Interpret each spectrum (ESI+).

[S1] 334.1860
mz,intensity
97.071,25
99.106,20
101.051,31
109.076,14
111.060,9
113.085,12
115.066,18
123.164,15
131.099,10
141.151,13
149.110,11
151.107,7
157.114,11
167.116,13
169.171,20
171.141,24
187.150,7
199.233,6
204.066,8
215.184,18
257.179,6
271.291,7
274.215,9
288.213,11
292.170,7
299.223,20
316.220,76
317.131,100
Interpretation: By mass alone: 169.171 C10H21N2+, 151.107 C5H15N2O3+, 109.076 C6H9N2+. Formula: undetermined. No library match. RT = 536 s

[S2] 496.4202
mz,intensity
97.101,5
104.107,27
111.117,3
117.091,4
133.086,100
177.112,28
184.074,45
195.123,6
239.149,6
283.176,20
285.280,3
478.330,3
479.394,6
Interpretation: By mass alone: 133.086 C6H13O3+, 104.107 C5H14NO+, 97.101 C7H13+. Formula: undetermined. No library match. RT = 537 s

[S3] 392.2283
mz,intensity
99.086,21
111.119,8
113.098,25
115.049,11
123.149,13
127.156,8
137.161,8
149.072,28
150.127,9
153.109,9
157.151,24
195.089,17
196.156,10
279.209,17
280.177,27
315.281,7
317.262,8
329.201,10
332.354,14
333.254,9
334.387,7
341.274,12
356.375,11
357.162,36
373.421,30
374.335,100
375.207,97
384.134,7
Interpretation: Best ion formula, uncertain: C18H34NO8+. This scan alone may not settle the call. RT = 542 s

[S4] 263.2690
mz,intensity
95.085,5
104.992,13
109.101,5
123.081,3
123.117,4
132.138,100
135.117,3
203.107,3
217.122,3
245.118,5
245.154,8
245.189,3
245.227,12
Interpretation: Best ion formula, uncertain: C14H35N2O2+. (p = 0.74). RT = 542 s.
Fragment ions: 95.085: C7H11+ | 109.101: C8H13+ | 123.117: C9H15+ | 132.138: C7H18NO+

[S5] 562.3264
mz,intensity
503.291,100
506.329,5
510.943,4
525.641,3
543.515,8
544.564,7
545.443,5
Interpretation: A weak lead: LPC 18:0, C26H54NO7P, [M+K]+. This scan alone may not settle the call. (p = 0.53). RT = 551 s.
Fragment ions: 503.291: C24H49KO6P+ (C2H5NO lost)

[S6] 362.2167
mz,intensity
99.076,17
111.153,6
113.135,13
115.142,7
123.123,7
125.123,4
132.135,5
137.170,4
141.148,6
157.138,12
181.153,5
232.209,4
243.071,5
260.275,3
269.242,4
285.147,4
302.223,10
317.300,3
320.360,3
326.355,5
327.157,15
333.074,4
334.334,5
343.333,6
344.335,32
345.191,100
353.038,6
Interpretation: C17H32NO7+; most likely C17H28O7 as [M+NH4]+. No structure assigned. This scan alone may not settle the call. (p = 0.75). RT = 553 s.
Fragment ions: 345.191: C17H29O7+ (NH3 lost)

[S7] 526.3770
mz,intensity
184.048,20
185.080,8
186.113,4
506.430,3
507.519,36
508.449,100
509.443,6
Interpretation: Best ion formula, uncertain: C26H55NO7P+. What was isolated is the M+2 isotope of that ion. RT = 555 s

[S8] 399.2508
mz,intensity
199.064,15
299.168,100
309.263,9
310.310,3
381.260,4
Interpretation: Ion formula C18H40O7P+; adduct and structure open. This scan alone may not settle the call. Some main peaks are unassigned, so the spectrum may be mixed. RT = 560 s

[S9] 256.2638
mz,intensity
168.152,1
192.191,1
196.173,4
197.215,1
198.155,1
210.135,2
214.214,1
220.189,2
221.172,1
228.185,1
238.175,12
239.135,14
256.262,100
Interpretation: Best ion formula, uncertain: C16H34NO+. This scan alone may not settle the call. RT = 568 s

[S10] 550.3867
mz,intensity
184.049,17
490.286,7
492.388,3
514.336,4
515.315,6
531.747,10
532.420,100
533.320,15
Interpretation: Best ion formula, uncertain: C28H57NO7P+. Some main peaks are unassigned, so the spectrum may be mixed. RT = 568 s

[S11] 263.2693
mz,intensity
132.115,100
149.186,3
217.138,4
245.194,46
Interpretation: Best ion formula, uncertain: C14H35N2O2+. This scan alone may not settle the call. (p = 0.73). RT = 574 s

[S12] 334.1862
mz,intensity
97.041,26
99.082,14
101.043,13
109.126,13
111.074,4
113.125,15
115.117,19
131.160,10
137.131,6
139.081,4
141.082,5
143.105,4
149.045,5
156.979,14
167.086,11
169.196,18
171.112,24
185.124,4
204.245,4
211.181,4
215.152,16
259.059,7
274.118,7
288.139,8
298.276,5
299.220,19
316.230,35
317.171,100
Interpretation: Best ion formula, uncertain: C15H28NO7+. This scan alone may not settle the call. RT = 579 s

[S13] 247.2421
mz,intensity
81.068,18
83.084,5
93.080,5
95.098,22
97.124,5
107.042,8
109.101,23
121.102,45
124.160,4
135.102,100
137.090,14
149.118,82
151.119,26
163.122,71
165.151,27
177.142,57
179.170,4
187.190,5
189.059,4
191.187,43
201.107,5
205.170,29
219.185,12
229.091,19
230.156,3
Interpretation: By mass alone: 109.101 C8H13+. Formula: undetermined. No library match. RT = 581 s

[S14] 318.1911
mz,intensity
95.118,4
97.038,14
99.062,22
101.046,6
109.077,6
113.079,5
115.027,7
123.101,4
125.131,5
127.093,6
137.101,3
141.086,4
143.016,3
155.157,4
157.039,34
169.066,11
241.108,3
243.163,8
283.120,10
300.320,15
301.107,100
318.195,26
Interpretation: Ion formula C15H28NO6+; adduct and structure open. This scan alone may not settle the call. Some main peaks are unassigned, so the spectrum may be mixed. RT = 585 s

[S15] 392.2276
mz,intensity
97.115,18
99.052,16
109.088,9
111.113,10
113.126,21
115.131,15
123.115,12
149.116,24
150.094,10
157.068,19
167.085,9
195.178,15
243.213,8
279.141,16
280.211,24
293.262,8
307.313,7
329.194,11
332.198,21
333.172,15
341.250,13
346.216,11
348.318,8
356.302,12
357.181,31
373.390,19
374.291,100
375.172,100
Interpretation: Best ion formula, uncertain: C18H34NO8+. This scan alone may not settle the call. RT = 586 s

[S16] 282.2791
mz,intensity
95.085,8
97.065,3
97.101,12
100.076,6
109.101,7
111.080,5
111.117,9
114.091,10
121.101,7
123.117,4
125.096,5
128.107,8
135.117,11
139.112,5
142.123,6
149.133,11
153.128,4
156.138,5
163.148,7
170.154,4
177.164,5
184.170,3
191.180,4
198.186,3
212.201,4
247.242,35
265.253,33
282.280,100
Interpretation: A weak lead: FA 18:1 amide, C18H35NO, [M+H]+. (p = 0.50). RT = 592 s.
Fragment ions: 95.085: C7H11+ | 97.065: C6H9O+ | 97.101: C7H13+ | 100.076: C5H10NO+ | 109.101: C8H13+ | 111.080: C7H11O+ | 111.117: C8H15+ | 114.091: C6H12NO+ | 121.101: C9H13+ | 123.117: C9H15+ | 125.096: C8H13O+ | 128.107: C7H14NO+ | 135.117: C10H15+ | 139.112: C9H15O+ | 142.123: C8H16NO+ | 149.133: C11H17+ | 153.128: C10H17O+ | 156.138: C9H18NO+ | 170.154: C10H20NO+ | 184.170: C11H22NO+ (C7H14 lost) | 198.186: C12H24NO+ (C6H12 lost) | 212.201: C13H26NO+ (C5H10 lost) | 247.242: C18H31+ (H2O + NH3 lost) | 265.253: C18H33O+ (NH3 lost) | 282.280: precursor

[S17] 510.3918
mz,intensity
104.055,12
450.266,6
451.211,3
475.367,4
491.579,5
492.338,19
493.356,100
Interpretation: Best ion formula, uncertain: C26H57NO6P+. This scan alone may not settle the call. RT = 608 s

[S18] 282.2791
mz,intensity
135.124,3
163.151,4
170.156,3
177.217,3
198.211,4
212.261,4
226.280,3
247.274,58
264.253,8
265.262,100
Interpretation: Ion formula C18H36NO+; adduct and structure open. This scan alone may not settle the call. Some main peaks are unassigned, so the spectrum may be mixed. RT = 612 s

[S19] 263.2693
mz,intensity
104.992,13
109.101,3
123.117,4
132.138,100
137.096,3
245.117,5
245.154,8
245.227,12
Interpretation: Best ion formula, uncertain: C14H35N2O2+. (p = 0.74). RT = 617 s.
Fragment ions: 132.138: C7H18NO+

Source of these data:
Organism: Homo sapiens
Acquired on: LTQ Velos ETD
Clinical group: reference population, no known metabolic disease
Material: blood plasma
Method: LC-MS/MS lipidomics positive mode
Dataset: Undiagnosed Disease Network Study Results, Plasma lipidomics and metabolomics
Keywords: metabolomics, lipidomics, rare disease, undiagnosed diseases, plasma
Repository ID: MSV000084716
